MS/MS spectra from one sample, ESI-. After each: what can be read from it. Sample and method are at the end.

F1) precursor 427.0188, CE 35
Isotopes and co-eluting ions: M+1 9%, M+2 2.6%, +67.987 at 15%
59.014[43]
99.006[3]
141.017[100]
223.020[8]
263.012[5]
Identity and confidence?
Reads as salt cluster ion (C10H16O11Na5-). Confidence 0.88. RT = 438 s

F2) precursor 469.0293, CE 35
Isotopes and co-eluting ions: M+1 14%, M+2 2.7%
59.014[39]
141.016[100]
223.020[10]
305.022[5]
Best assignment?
Reads as salt cluster ion (C12H18O12Na5-). Confidence 0.92. RT = 452 s

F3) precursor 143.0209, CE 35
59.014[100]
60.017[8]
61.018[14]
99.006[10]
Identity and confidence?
Best ion formula, uncertain: C3H3N4O3-. Confidence 0.58. The spectrum may be mixed. RT = 454 s

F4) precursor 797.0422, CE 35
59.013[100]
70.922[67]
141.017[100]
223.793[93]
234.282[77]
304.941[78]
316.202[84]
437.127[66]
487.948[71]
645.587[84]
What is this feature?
Reads as salt cluster ion (C20H30O20Na9-). A better scan would help confirm this. Confidence 0.80. RT = 453 s

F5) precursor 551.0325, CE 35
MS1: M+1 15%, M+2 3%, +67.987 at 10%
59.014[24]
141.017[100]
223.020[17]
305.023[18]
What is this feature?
Reads as salt cluster ion (C14H21O14Na6-). Confidence 0.94. RT = 450 s

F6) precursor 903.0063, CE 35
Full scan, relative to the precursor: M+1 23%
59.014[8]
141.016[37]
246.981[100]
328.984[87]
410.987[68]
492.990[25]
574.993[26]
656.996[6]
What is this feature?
Reads as salt cluster ion (C20H33O24Na9K-). Confidence 0.76. RT = 449 s

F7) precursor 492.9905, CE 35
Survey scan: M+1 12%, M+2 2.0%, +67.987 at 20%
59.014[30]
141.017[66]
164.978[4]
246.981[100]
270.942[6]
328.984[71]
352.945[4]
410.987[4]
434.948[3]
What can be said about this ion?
Likely inorganic or metal-containing ion. Confidence 0.80. RT = 449 s

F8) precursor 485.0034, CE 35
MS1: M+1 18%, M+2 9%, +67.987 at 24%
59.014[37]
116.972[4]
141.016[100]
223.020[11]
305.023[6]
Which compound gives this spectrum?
Reads as salt cluster ion (C12H18O12Na4K-). Confidence 0.81. RT = 438 s

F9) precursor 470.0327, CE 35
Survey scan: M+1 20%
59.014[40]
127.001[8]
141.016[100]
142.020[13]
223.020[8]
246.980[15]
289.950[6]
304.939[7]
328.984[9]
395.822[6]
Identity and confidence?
Reads as magnesium adduct ion (MgC18H15O12Na-). Confidence 0.59. RT = 452 s

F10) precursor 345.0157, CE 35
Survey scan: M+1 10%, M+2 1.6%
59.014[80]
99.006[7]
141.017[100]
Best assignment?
Reads as salt cluster ion (C8H13O9Na4-). Confidence 0.91. RT = 441 s

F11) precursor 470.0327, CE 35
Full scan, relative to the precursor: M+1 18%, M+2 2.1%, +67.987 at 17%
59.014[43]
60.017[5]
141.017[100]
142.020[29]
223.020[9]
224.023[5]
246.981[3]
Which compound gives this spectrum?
Reads as magnesium adduct ion (MgC18H15O12Na-). Confidence 0.59. RT = 439 s

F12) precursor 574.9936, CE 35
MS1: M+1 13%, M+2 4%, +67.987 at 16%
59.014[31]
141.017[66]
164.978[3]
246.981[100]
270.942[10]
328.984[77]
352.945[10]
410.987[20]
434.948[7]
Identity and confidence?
Likely inorganic or metal-containing ion. Confidence 0.80. RT = 449 s

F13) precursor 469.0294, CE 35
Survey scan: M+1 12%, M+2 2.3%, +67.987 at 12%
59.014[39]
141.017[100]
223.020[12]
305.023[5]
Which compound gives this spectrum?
Reads as salt cluster ion (C12H18O12Na5-). Confidence 0.92. RT = 437 s

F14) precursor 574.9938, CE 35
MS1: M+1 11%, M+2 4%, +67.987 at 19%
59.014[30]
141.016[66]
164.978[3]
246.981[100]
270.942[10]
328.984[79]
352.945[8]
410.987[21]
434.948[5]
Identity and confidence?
Likely inorganic or metal-containing ion. Confidence 0.80. RT = 438 s

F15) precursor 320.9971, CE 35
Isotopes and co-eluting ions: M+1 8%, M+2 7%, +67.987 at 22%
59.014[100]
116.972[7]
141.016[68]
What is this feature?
Reads as salt cluster ion (C8H12O8Na2K-). Confidence 0.97. RT = 440 s

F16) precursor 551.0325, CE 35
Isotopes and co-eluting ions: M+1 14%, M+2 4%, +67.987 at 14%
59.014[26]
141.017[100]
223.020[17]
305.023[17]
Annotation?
Reads as salt cluster ion (C14H21O14Na6-). Confidence 0.94. RT = 438 s

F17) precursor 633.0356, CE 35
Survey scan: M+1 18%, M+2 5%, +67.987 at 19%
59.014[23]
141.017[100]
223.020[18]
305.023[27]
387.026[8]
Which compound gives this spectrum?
Reads as salt cluster ion (C16H24O16Na7-). Confidence 0.73. RT = 438 s

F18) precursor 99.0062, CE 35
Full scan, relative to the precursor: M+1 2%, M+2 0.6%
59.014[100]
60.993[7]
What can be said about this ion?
Reads as salt cluster ion (C2H4O3Na-). A better scan would help confirm this. Confidence 0.95. RT = 453 s

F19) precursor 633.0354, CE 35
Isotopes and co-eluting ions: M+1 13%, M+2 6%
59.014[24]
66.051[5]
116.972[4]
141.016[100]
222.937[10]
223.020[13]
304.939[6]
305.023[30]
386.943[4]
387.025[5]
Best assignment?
Reads as salt cluster ion (C16H24O16Na7-). Confidence 0.83. RT = 452 s

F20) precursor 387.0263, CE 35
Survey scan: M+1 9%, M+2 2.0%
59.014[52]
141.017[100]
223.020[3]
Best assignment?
Reads as salt cluster ion (C10H15O10Na4-). Confidence 0.86. RT = 451 s

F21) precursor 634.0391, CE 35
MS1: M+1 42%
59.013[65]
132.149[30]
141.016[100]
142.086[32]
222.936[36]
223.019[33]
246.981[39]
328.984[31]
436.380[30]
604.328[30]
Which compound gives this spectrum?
No annotation. RT = 452 s

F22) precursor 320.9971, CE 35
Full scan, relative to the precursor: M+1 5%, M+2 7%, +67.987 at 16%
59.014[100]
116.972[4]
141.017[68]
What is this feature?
Reads as salt cluster ion (C8H12O8Na2K-). Confidence 0.97. RT = 451 s

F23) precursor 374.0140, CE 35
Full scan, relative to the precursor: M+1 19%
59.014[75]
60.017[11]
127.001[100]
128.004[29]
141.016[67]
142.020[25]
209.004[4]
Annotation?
Reads as magnesium adduct ion (MgC16H9NO7Na-). Confidence 0.53. RT = 440 s

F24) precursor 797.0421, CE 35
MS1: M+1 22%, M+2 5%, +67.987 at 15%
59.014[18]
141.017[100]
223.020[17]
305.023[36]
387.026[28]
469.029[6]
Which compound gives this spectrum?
Reads as salt cluster ion (C20H30O20Na9-). Confidence 0.82. RT = 441 s

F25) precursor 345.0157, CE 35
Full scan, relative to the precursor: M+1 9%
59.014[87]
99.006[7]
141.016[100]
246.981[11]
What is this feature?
Reads as salt cluster ion (C8H13O9Na4-). Confidence 0.91. RT = 453 s

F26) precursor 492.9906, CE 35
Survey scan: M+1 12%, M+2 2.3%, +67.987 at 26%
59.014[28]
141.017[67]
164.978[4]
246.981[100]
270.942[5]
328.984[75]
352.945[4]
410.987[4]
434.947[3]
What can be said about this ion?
Likely inorganic or metal-containing ion. Confidence 0.80. RT = 438 s

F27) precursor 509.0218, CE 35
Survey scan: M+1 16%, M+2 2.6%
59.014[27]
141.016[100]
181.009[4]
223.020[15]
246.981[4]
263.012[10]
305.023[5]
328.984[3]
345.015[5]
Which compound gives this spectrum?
Reads as salt cluster ion (C12H19O13Na6-). Confidence 0.65. RT = 438 s

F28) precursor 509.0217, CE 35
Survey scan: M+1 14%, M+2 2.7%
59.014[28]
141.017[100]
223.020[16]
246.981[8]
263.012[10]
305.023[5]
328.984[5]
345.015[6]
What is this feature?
Reads as salt cluster ion (C12H19O13Na6-). Confidence 0.65. RT = 449 s

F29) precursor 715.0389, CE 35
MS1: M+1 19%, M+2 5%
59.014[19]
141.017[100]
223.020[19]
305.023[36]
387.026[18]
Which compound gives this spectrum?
Reads as salt cluster ion (C18H27O18Na8-). Confidence 0.56. RT = 439 s

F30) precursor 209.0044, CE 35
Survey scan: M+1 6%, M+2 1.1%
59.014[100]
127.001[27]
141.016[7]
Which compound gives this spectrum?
Reads as salt cluster ion (C5H7O6Na2-). Confidence 0.97. RT = 452 s

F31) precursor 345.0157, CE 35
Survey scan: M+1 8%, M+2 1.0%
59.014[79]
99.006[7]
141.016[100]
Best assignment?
Reads as salt cluster ion (C8H13O9Na4-). Confidence 0.91. RT = 436 s

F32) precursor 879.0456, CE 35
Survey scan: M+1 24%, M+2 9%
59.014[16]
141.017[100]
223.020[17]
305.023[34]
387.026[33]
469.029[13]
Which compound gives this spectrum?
Reads as salt cluster ion (C22H33O22Na10-). Confidence 0.92. RT = 449 s

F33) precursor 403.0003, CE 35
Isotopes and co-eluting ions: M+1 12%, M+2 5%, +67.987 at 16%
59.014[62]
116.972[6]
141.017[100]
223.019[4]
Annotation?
Reads as salt cluster ion (C8H15O12PNa3-). Confidence 0.97. RT = 442 s

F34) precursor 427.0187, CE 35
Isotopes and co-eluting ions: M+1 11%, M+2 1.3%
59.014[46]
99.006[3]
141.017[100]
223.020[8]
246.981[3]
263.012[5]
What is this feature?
Reads as salt cluster ion (C10H16O11Na5-). Confidence 0.88. RT = 448 s

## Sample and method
Organism or sample type: Vibrio cholerae
Instrument: Thermo Fusion Orbitrap
Method: hilic neg
Material: bacterial cells
Strain: N16961 background
Sample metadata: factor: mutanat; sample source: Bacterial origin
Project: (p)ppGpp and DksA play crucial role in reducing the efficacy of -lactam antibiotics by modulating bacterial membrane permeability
